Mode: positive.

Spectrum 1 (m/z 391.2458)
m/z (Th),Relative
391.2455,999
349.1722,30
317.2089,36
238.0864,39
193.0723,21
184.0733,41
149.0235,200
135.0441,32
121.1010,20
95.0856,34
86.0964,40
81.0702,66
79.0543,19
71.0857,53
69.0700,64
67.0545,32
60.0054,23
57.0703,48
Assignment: Small ions: 121.1010 C9H13+, 95.0856 C7H11+, 86.0964 C5H12N+, 81.0702 C6H9+, 79.0543 C6H7+, 71.0857 C5H11+, 69.0700 C5H9+, 67.0545 C5H7+, 57.0703 C4H9+. RT = 5.9 min

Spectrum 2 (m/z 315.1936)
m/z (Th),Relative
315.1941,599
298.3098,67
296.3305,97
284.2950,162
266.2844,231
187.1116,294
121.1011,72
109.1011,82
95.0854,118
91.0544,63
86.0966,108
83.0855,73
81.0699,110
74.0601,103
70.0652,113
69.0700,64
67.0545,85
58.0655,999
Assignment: Small ions: 121.1011 C9H13+, 109.1011 C8H13+, 95.0854 C7H11+, 91.0544 C7H7+, 86.0966 C5H12N+, 83.0855 C6H11+, 81.0699 C6H9+, 74.0601 C3H8NO+, 70.0652 C4H8N+, 69.0700 C5H9+, 67.0545 C5H7+, 58.0655 C3H8N+. RT = 5.9 min

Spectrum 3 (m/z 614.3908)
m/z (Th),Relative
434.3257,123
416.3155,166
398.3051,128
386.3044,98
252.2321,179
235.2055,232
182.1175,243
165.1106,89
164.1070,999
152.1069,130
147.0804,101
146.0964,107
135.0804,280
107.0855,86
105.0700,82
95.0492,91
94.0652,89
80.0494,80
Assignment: Ranked ion formulas (unconfirmed): C32H56NO10+, score 0.23. Small ions: 164.1070 C10H14NO+, 152.1069 C9H14NO+, 146.0964 C10H12N+, 135.0804 C9H11O+, 107.0855 C8H11+, 105.0700 C8H9+, 95.0492 C6H7O+, 94.0652 C6H8N+, 80.0494 C5H6N+. RT = 5.9 min

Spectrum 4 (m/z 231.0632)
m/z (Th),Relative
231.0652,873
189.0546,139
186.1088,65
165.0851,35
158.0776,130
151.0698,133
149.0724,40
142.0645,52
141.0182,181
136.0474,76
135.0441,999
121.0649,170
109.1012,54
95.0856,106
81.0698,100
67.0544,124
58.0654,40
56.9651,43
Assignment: Best ion formula, uncertain: C13H11O4+. Confidence 0.83. RT = 6.0 min.
Peak formulas, by exact mass: 231.0652: C13H11O4+ (precursor); 189.0546: C11H9O3+ (C2H2O lost); 141.0182: C6H5O4+ (C7H6 lost); 135.0441: C8H7O2+ (C5H4O2 lost); 67.0544: C5H7+

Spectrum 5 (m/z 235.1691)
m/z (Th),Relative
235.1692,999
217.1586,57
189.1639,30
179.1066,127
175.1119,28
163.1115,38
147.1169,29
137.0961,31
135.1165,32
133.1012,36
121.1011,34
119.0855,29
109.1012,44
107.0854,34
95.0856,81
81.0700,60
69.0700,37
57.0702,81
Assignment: Likely formula C15H22O2 ([M+H]+, ion C15H23O2+). Confidence 0.82. RT = 6.1 min.
Peak formulas, by exact mass: 235.1692: C15H23O2+ (precursor); 217.1586: C15H21O+ (H2O lost); 189.1639: C14H21+ (CH2O2 lost); 179.1066: C11H15O2+ (C4H8 lost); 175.1119: C12H15O+ (C3H8O lost); 163.1115: C11H15O+ (C4H8O lost); 147.1169: C11H15+ (C4H8O2 lost); 137.0961: C9H13O+ (C6H10O lost); 135.1165: C10H15+; 133.1012: C10H13+; 121.1011: C9H13+; 119.0855: C9H11+; 109.1012: C8H13+; 107.0854: C8H11+; 95.0856: C7H11+; 81.0700: C6H9+; 69.0700: C5H9+; 57.0702: C4H9+

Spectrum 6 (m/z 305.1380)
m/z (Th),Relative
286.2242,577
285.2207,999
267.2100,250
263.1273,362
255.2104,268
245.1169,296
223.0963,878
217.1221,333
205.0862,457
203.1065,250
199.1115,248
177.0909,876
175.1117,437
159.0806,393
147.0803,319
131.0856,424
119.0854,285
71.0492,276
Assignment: Best ion formula, uncertain: C17H21O5+. Confidence 0.78. RT = 6.1 min.
Peak formulas, by exact mass: 263.1273: C15H19O4+ (C2H2O lost); 245.1169: C15H17O3+ (C2H4O2 lost); 223.0963: C12H15O4+ (C5H6O lost); 217.1221: C14H17O2+ (C3H4O3 lost); 205.0862: C12H13O3+; 203.1065: C13H15O2+; 199.1115: C14H15O+; 177.0909: C11H13O2+; 175.1117: C12H15O+; 159.0806: C11H11O+; 147.0803: C10H11O+; 131.0856: C10H11+; 119.0854: C9H11+; 71.0492: C4H7O+

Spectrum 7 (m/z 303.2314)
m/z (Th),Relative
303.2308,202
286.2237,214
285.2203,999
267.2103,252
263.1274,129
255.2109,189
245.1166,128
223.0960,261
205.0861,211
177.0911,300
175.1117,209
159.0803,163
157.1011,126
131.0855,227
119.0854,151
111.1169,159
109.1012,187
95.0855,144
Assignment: Composition C20H31O2+; not identified further. Confidence 0.99. RT = 6.1 min.
Peak formulas, by exact mass: 303.2308: C20H31O2+ (precursor); 267.2103: C20H27+ (2 H2O lost); 255.2109: C19H27+ (CH4O2 lost); 177.0911: C11H13O2+; 175.1117: C12H15O+; 159.0803: C11H11O+; 157.1011: C12H13+; 131.0855: C10H11+; 119.0854: C9H11+; 111.1169: C8H15+; 109.1012: C8H13+; 95.0855: C7H11+

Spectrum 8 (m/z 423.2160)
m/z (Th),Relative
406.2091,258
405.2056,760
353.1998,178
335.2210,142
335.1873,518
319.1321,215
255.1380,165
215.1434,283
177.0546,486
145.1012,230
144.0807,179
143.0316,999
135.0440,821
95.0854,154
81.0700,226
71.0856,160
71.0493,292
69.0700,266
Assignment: Mass differences fit H2O to 405.2056. Small ions: 145.1012 C11H13+, 144.0807 C10H10N+, 95.0854 C7H11+, 81.0700 C6H9+, 71.0856 C5H11+, 71.0493 C4H7O+, 69.0700 C5H9+. RT = 6.1 min

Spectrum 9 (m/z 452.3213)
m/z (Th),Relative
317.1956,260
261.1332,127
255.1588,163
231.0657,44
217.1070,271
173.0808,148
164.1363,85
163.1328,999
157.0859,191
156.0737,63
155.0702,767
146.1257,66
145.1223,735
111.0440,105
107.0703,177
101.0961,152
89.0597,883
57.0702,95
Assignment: Likely Bis[2-(2-butoxyethoxy)ethyl] hexandioate, CCCCOCCOCCOC(=O)CCCCC(=O)OCCOCCOCCCC (C22H42O8, [M+NH4]+). Confidence 0.71. RT = 6.1 min.
Ranked candidates for C22H42O8 [M+NH4]+: Bis[2-(2-butoxyethoxy)ethyl] hexandioate, CCCCOCCOCCOC(=O)CCCCC(=O)OCCOCCOCCCC: 0.71; bis[2-(2-butoxyethoxy)ethyl] 2-propylpropanedioate, CCCCOCCOCCOC(=O)C(CCC)C(=O)OCCOCCOCCCC: 0.03; not listed: 0.26
Peak formulas, by exact mass: 217.1070: C10H17O5+; 173.0808: C8H13O4+; 163.1328: C8H19O3+ (*OCCOCCOCCCC); 157.0859: C8H13O3+; 155.0702: C8H11O3+; 145.1223: C8H17O2+ (*CCOCCOCCCC); 111.0440: C6H7O2+; 107.0703: C4H11O3+; 101.0961: C6H13O+ (*CCOCCCC); 89.0597: C4H9O2+; 57.0702: C4H9+ (*CCCC)

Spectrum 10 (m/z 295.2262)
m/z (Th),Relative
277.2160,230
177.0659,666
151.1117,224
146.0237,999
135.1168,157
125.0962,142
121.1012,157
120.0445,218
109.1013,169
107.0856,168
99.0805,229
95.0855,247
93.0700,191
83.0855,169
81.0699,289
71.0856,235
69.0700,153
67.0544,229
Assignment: Composition C18H31O3+; not identified further. Confidence 1.00. RT = 6.1 min.
Peak formulas, by exact mass: 277.2160: C18H29O2+ (H2O lost); 151.1117: C10H15O+; 135.1168: C10H15+; 125.0962: C8H13O+; 121.1012: C9H13+; 109.1013: C8H13+; 107.0856: C8H11+; 99.0805: C6H11O+; 95.0855: C7H11+; 93.0700: C7H9+; 83.0855: C6H11+; 81.0699: C6H9+; 71.0856: C5H11+; 69.0700: C5H9+; 67.0544: C5H7+

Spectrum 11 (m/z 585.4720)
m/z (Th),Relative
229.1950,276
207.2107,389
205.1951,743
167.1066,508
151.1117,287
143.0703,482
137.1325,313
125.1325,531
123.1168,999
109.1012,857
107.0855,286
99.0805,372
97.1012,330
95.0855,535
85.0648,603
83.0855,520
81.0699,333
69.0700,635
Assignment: Ranked ion formulas (unconfirmed): C34H65O7+, score 0.88. Top candidate: [M+H]+ of C34H64O7. Assuming C34H65O7+: peaks explained: 229.1950 C17H25+, 207.2107 C15H27+, 205.1951 C15H25+, 167.1066 C10H15O2+, 151.1117 C10H15O+, 143.0703 C7H11O3+, 137.1325 C10H17+, 125.1325 C9H17+, 123.1168 C9H15+, 109.1012 C8H13+, 107.0855 C8H11+, 99.0805 C6H11O+, 97.1012 C7H13+, 95.0855 C7H11+, 85.0648 C5H9O+, 83.0855 C6H11+, 81.0699 C6H9+, 69.0700 C5H9+. RT = 6.2 min

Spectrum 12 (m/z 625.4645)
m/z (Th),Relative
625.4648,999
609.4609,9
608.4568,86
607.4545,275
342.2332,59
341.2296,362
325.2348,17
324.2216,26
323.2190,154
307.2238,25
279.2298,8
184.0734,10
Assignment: Mass differences fit H2O to 607.4545. RT = 6.2 min

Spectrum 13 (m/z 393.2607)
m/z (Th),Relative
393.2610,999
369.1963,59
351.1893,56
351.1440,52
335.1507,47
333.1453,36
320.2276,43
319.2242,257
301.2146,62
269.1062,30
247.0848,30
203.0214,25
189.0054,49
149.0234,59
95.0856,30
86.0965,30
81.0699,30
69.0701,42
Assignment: Small ions: 95.0856 C7H11+, 86.0965 C5H12N+, 81.0699 C6H9+, 69.0701 C5H9+. RT = 6.2 min

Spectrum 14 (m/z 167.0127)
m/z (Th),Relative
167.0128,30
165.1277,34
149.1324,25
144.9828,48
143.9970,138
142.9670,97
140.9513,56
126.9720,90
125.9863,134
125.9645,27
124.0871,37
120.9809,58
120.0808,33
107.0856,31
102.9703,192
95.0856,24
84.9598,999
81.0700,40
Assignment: Reads as inorganic or metal-containing ion. Confidence 0.80. RT = 6.2 min

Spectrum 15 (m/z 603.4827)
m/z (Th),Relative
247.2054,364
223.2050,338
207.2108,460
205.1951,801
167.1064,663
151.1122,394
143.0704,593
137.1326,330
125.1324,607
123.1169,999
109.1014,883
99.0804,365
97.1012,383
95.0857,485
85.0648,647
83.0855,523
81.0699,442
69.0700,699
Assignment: Ranked ion formulas (unconfirmed): C34H67O8+, score 0.90. Top candidate: [M+H]+ of C34H66O8. Assuming C34H67O8+: main product ions: 247.2054 C17H27O+, 223.2050 C15H27O+, 207.2108 C15H27+, 205.1951 C15H25+, 167.1064 C10H15O2+, 151.1122 C10H15O+, 143.0704 C7H11O3+, 137.1326 C10H17+, 125.1324 C9H17+, 123.1169 C9H15+, 109.1014 C8H13+, 99.0804 C6H11O+, 97.1012 C7H13+, 95.0857 C7H11+, 85.0648 C5H9O+, 83.0855 C6H11+, 81.0699 C6H9+, 69.0700 C5H9+. RT = 6.2 min

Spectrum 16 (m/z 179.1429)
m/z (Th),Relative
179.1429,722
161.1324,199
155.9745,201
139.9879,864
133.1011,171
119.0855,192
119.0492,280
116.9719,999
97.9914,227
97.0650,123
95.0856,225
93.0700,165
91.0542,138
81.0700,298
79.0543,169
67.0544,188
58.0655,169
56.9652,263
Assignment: Best ion formula, uncertain: C12H19O+. The call may need more than this one scan. RT = 6.3 min

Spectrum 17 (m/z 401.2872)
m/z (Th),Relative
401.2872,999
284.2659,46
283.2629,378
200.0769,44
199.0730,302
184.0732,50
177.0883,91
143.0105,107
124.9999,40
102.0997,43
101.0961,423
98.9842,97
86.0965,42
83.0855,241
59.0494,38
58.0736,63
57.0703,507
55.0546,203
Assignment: Likely formula C20H42O6 ([M+Na]+, ion C20H42NaO6+). Another ion of the same compound would help confirm this. Confidence 0.76. RT = 6.3 min.
Peak formulas, by exact mass: 401.2872: C20H42NaO6+ (precursor); 283.2629: C18H35O2+; 101.0961: C6H13O+; 83.0855: C6H11+; 59.0494: C3H7O+; 57.0703: C4H9+; 55.0546: C4H7+

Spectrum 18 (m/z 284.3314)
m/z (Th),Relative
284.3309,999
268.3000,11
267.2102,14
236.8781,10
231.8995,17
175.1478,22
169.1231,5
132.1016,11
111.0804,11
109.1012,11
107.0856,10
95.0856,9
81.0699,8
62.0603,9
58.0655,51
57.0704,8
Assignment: Small ions: 81.0699 C6H9+, 62.0603 C2H8NO+, 58.0655 C3H8N+, 57.0704 C4H9+. RT = 6.3 min

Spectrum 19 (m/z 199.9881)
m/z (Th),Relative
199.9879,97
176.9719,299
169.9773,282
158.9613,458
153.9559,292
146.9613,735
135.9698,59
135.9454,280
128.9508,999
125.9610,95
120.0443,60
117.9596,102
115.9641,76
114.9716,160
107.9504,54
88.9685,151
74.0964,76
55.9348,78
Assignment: Reads as inorganic or metal-containing ion. Confidence 0.80. RT = 6.4 min

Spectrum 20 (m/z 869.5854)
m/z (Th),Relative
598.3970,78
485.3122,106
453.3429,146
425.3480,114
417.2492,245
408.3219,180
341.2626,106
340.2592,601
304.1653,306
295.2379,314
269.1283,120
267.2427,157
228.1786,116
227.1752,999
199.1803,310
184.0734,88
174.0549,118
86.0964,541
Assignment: Likely formula C46H76N8O8 ([M+H]+, ion C46H77N8O8+). Confidence 0.86. RT = 6.4 min.
Ranked candidates for C46H76N8O8 [M+H]+: CC(C)CC1NC(=O)C(CC(=O)c2ccccc2N)NC(=O)C(CC(C)C)NC(=O)C(CC(C)C)NC(=O)C(CC(C)C)NC(=O)C(CC(C)C)NC(=O)C(CC(C)C)NC1=O (in silico): 0.12; not listed: 0.88
Peak formulas, by exact mass: 598.3970: C33H52N5O5+; 425.3480: C23H45N4O3+; 408.3219: C23H42N3O3+; 340.2592: C18H34N3O3+; 304.1653: C16H22N3O3+; 295.2379: C17H31N2O2+; 269.1283: C16H17N2O2+; 267.2427: C16H31N2O+; 227.1752: C12H23N2O2+; 199.1803: C11H23N2O+; 174.0549: C10H8NO2+; 86.0964: C5H12N+

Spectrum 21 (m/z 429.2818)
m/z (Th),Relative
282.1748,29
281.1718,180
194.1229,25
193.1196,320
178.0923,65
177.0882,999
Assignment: Ranked ion formulas (unconfirmed): C21H42NaO7+, score 0.66. Top candidate: [M+Na]+ of C21H42O7. Assuming C21H42NaO7+: assigned ions: 281.1718 C14H26NaO4+, 193.1196 C10H18NaO2+. RT = 6.4 min

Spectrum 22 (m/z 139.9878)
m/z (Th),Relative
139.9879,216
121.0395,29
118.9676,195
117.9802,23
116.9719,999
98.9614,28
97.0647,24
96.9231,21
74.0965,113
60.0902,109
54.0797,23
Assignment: Reads as inorganic or metal-containing ion. Confidence 0.80. RT = 6.5 min

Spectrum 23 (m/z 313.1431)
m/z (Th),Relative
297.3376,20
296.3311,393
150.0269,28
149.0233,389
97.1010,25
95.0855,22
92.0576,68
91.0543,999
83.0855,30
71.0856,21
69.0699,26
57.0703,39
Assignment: [M+H]+ of C19H20O4; probably Benzyl butyl phthalate, CCCCOC(=O)c1ccccc1C(=O)OCc1ccccc1 or a near isomer. Class: Benzene and substituted derivatives. Confidence 0.86. RT = 6.5 min.
Ranked candidates for C19H20O4 [M+H]+: Benzyl butyl phthalate, CCCCOC(=O)c1ccccc1C(=O)OCc1ccccc1: 0.36; not listed: 0.64
Peak formulas, by exact mass: 149.0233: C8H5O3+; 91.0543: C7H7+

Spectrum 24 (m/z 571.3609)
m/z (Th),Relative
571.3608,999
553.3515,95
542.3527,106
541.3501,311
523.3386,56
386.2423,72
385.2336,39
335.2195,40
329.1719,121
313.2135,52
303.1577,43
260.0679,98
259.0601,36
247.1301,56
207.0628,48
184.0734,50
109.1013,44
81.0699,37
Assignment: Best ion formula, uncertain: C32H52NaO7+. Confidence 0.53. RT = 6.5 min.
Peak formulas, by exact mass: 571.3608: C32H52NaO7+ (precursor); 553.3515: C32H50NaO6+ (H2O lost); 541.3501: C31H50NaO6+ (CH2O lost); 523.3386: C31H48NaO5+ (CH4O2 lost); 386.2423: C22H35NaO4+•; 335.2195: C18H32NaO4+; 329.1719: C18H26NaO4+; 313.2135: C19H30NaO2+; 303.1577: C16H24NaO4+; 260.0679: C14H12O5+•; 259.0601: C14H11O5+; 247.1301: C13H20NaO3+; 207.0628: C9H12NaO4+; 184.0734: C9H12O4+•; 109.1013: C8H13+; 81.0699: C6H9+

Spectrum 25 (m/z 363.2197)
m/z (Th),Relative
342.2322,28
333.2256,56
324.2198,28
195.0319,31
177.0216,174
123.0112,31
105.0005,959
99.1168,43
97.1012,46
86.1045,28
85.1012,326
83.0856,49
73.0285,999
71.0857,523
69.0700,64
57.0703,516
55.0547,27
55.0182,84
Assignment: Best ion formula, uncertain: C18H35O5S+. Confidence 0.80. RT = 6.5 min.
Ranked candidates for C18H34O5S [M+H]+: CCCCCCCCCCCCOC(=O)CCS(=O)CCC(=O)O (in silico): 0.17; not listed: 0.83
Peak formulas, by exact mass: 177.0216: C6H9O4S+; 105.0005: C3H5O2S+; 99.1168: C7H15+; 97.1012: C7H13+; 85.1012: C6H13+; 83.0856: C6H11+; 73.0285: C3H5O2+; 71.0857: C5H11+; 69.0700: C5H9+; 57.0703: C4H9+; 55.0182: C3H3O+

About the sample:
The study covers: Alternaria sp. CIGOM4, Penicillium echinulatum CONTIG4, Biatriospora sp. CIGOM2, Penicillium sp. CIGOM10
Acquired on: Q Exactive Plus
Material: rice culture organic extract
Project: CIGOM SELECTED 15 g 20210726 MASSIVE
